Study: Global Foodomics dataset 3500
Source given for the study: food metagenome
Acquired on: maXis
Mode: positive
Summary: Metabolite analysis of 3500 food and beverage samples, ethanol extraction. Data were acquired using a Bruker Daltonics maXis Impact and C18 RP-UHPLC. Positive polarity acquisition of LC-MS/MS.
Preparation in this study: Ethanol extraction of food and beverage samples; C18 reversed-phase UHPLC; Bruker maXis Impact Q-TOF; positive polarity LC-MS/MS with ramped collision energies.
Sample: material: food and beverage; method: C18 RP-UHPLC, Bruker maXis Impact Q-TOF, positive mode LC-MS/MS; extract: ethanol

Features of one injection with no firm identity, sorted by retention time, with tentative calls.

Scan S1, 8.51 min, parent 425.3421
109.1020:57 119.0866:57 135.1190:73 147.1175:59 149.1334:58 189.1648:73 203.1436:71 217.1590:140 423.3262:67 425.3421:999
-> Ion C29H45O2+, likely [M+H]+ of C29H44O2; structure open. Confidence 0.80.

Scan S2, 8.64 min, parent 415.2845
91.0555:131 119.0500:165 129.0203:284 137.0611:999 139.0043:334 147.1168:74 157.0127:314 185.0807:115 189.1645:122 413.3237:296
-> Small ions: 137.0611 C8H9O2+, 91.0555 C7H7+.

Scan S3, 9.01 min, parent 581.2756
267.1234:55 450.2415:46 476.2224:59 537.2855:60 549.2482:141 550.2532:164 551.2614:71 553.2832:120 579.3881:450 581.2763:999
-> Losses from the precursor: CO to 553.2832. Ion formula probably C34H37N4O5+. This scan alone may not settle the call.

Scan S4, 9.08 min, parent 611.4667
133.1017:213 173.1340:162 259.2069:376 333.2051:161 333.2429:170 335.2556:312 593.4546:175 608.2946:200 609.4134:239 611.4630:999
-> Small ions: 173.1340 C13H17+, 133.1017 C10H13+.

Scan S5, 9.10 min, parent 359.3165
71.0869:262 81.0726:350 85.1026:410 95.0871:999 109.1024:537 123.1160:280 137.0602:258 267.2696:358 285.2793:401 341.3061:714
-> Losses from the precursor: H2O to 341.3061. Probably MG 18:0, C21H42O4, as [M+H]+. Confidence 0.77.

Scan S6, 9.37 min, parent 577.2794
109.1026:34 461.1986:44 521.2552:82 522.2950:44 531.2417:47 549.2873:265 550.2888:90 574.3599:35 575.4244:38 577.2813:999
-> Losses from the precursor: CO to 549.2873, C2H6O to 531.2417. Small ions: 109.1026 C8H13+.

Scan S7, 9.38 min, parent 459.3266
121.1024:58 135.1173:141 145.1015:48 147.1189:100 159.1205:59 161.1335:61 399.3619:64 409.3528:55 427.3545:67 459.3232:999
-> Small ions: 161.1335 C12H17+, 135.1173 C10H15+, 121.1024 C9H13+.

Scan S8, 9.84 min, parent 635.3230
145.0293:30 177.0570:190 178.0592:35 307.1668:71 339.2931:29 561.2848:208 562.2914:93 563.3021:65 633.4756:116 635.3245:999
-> No annotation.

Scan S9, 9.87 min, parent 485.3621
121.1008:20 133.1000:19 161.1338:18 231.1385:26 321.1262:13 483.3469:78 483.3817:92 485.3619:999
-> Ion formula probably C29H50NaO4+. Another ion of the same compound would help confirm this.

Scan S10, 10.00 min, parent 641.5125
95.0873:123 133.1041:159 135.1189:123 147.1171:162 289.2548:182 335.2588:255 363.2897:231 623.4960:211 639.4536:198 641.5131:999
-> Small ions: 147.1171 C11H15+.

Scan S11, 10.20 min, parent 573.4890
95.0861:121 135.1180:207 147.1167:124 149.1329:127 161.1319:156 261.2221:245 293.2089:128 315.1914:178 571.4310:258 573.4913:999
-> Ion formula probably C37H65O4+.

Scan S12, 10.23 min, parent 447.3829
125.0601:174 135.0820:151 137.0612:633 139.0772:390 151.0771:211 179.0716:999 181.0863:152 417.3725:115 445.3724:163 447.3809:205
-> Losses from the precursor: CH2O to 417.3725. Ion formula probably C29H51O3+. Confidence 0.68.

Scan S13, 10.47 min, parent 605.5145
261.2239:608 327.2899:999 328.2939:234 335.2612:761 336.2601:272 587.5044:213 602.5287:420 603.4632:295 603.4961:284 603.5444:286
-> Losses from the precursor: H2O to 587.5044. Ranked ion formulas (unconfirmed): C38H69O5+ 0.76. Top candidate: [M+H]+ of C38H68O5.

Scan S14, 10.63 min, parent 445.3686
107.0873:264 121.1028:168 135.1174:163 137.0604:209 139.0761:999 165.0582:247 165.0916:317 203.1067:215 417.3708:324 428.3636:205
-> The ion is C29H49O3+. This scan alone may not settle the call. Confidence 0.97.

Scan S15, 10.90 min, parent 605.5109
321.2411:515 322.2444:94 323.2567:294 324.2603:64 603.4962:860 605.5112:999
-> Ranked ion formulas (unconfirmed): C35H74O3PS+ 0.09.
